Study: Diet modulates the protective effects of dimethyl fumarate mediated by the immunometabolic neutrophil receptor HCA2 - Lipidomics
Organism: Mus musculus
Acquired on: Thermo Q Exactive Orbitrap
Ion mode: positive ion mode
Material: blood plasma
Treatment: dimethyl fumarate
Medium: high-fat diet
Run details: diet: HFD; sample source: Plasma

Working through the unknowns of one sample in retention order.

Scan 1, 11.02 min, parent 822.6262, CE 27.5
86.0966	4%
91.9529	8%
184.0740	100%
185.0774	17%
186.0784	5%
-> A weak lead: PC O-40:6, C48H86NO7P, [M+H]+. What was isolated is the M+2 isotope of that ion. Estimated probability 0.66. The spectrum may be mixed.

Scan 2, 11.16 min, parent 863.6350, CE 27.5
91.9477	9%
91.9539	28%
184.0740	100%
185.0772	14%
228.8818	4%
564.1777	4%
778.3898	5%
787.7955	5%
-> Probably PC 42:6, C50H88NO8P, as [M+H]+. What was isolated is the M+1 isotope of that ion. Estimated probability 0.74.

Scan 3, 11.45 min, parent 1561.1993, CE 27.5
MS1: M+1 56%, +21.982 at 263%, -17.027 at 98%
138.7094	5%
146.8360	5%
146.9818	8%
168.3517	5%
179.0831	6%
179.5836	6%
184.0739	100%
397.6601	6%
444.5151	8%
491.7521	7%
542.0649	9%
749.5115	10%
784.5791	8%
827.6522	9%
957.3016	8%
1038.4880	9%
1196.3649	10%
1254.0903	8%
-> Best ion formula, uncertain: C86H168N3O16P2+.
Peak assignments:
- 184.0739 = C5H15NO4P+

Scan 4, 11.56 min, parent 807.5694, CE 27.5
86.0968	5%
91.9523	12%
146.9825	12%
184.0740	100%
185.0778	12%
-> Probably PC 38:6, C46H80NO8P, as [M+H]+. What was isolated is the M+1 isotope of that ion. Estimated probability 0.78.

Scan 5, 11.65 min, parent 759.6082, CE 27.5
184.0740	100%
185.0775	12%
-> Best ion formula, uncertain: C43H85NO7P+. The spectrum may be mixed.

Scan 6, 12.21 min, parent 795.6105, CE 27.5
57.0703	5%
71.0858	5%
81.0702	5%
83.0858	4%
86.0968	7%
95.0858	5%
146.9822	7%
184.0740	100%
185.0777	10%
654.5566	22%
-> Probably PC O-38:5, C46H84NO7P, as [M+H]+. What was isolated is the M+1 isotope of that ion. Estimated probability 0.77. The spectrum may be mixed.

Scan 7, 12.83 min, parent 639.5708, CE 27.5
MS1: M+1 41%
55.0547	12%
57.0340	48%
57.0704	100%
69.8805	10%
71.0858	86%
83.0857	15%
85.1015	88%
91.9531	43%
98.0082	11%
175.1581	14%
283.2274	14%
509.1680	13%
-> Tentative formulas, best first: C43H75O3+, score 0.77. Top candidate: [M+H]+ of C43H74O3. Assuming C43H75O3+: peaks explained: 283.2274 C17H31O3+, 85.1015 C6H13+, 83.0857 C6H11+, 71.0858 C5H11+, 57.0704 C4H9+, 57.0340 C3H5O+, 55.0547 C4H7+.

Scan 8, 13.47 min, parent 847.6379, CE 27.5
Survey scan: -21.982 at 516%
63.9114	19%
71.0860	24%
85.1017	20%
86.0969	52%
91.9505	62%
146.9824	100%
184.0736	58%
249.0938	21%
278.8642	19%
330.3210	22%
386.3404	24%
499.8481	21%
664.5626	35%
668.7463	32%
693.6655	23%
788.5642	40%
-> A weak lead: PC O-40:4, C48H90NO7P, [M+Na]+. What was isolated is the M+1 isotope of that ion. Estimated probability 0.63.

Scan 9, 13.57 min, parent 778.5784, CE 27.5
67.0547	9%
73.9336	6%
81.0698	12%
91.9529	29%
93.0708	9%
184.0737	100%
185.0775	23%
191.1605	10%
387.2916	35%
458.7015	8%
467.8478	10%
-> Low-mass fragments fit 93.0708 C7H9+, 81.0698 C6H9+, 67.0547 C5H7+. The spectrum may be mixed.

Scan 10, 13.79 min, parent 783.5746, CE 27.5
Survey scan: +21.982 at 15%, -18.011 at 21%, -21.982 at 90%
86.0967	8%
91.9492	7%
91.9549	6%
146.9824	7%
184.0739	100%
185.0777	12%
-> Best ion formula, uncertain: C42H82NNaO8P+. What was isolated is the M+1 isotope of that ion. Estimated probability 0.76.

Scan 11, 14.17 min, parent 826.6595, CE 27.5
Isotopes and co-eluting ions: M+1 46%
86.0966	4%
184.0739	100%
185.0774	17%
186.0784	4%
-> A weak lead: PC O-40:4, C48H90NO7P, [M+H]+. What was isolated is the M+2 isotope of that ion. Estimated probability 0.68.

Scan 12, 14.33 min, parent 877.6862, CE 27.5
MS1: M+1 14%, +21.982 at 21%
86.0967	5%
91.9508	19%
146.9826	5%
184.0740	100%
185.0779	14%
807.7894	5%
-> Probably PC O-44:6, C52H94NO7P, as [M+H]+. What was isolated is the M+1 isotope of that ion. Estimated probability 0.75.

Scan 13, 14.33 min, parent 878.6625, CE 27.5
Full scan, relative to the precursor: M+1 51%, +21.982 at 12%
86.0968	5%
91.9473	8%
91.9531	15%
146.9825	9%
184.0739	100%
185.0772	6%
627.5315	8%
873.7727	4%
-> Best ion formula, uncertain: C51H93NO8P+.
Peak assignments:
- 86.0968 = C5H12N+
- 184.0739 = C5H15NO4P+

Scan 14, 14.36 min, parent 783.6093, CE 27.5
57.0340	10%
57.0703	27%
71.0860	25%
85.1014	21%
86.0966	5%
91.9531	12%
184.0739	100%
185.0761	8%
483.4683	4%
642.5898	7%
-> Low-mass fragments fit 85.1014 C6H13+, 71.0860 C5H11+, 57.0703 C4H9+, 57.0340 C3H5O+. The spectrum may be mixed.

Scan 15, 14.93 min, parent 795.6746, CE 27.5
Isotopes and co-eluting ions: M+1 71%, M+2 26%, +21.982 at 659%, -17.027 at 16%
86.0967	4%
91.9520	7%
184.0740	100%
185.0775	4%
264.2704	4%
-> Best ion formula, uncertain: C47H92N2O5P+. This ion alone may not settle the call. Estimated probability 0.86.
Peak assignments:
- 86.0967 = C5H12N+
- 184.0740 = C5H15NO4P+
- 264.2704 = C18H34N+

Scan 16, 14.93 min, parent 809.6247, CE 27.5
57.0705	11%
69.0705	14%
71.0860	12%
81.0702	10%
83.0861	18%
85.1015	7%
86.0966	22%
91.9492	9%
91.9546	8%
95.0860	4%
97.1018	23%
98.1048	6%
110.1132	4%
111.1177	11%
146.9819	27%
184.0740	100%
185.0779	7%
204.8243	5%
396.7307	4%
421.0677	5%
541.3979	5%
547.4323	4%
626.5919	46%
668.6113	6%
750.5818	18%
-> Low-mass fragments fit 111.1177 C8H15+, 97.1018 C7H13+, 86.0966 C5H12N+, 85.1015 C6H13+, 83.0861 C6H11+, 81.0702 C6H9+, 71.0860 C5H11+, 69.0705 C5H9+, 57.0705 C4H9+. The spectrum may be mixed.

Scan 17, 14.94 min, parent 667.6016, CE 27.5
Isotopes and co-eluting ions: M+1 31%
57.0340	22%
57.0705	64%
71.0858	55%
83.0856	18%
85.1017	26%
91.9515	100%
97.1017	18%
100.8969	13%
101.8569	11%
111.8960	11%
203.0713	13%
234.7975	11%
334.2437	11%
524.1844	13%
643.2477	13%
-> Best ion formula, uncertain: C45H79O3+. Estimated probability 0.65.
Peak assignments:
- 57.0340 = C3H5O+
- 57.0705 = C4H9+
- 71.0858 = C5H11+
- 83.0856 = C6H11+
- 85.1017 = C6H13+
- 97.1017 = C7H13+
- 203.0713 = C12H11O3+

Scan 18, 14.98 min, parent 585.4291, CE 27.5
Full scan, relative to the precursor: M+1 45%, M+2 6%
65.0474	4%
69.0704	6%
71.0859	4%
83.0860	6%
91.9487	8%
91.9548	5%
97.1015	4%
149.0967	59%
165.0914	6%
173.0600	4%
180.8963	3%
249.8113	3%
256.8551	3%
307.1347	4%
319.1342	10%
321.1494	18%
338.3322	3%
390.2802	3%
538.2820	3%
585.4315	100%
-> Best ion formula, uncertain: C40H57O3+. Likely class: Prenol lipids. A better scan would help confirm this. Estimated probability 0.70.
Peak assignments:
- 69.0704 = C5H9+
- 71.0859 = C5H11+
- 83.0860 = C6H11+
- 97.1015 = C7H13+
- 149.0967 = C10H13O+
- 165.0914 = C10H13O2+
- 173.0600 = C11H9O2+
- 307.1347 = C20H19O3+
- 319.1342 = C21H19O3+
- 321.1494 = C21H21O3+
- 585.4315 = C40H57O3+ precursor
Possible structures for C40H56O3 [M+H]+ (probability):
- capsanthin, CC(C=CC=C(C)C=CC(=O)C1(C)CC(O)CC1(C)C)=CC=CC=C(C)C=CC=C(C)C=CC1=C(C)CC(O)CC1(C)C, p=0.29
- not listed, p=0.71

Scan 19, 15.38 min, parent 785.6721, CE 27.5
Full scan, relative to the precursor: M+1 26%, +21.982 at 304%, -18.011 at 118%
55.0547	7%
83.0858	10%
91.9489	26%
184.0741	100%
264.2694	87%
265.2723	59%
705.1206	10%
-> Low-mass fragments fit 83.0858 C6H11+, 55.0547 C4H7+.
